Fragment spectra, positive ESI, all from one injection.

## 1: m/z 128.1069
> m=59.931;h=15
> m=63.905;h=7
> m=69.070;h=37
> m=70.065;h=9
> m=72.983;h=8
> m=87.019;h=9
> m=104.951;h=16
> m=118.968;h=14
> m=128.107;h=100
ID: Ion formula C7H14NO+; adduct and structure open. RT 650 s.

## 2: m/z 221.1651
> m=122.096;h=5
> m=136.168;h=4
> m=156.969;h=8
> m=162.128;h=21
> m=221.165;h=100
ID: C13H21N2O+; most likely C13H20N2O as [M+H]+. No structure assigned. RT 701 s.
Assigned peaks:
  122.096 C8H12N+
  162.128 C11H16N+
  221.165 precursor

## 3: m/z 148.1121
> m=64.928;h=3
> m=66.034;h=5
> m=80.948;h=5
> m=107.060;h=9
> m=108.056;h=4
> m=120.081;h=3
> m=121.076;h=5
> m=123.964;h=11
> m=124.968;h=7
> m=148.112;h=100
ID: Best ion formula, uncertain: C10H14N+. RT 707 s.

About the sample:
Instrument: Q Exactive
Study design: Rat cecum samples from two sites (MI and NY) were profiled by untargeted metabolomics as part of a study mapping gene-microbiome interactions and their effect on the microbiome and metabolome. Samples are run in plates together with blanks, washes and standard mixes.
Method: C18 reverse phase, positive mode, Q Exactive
Run type: blank
Data set: CMI - SEED - Cecum Metabolomics
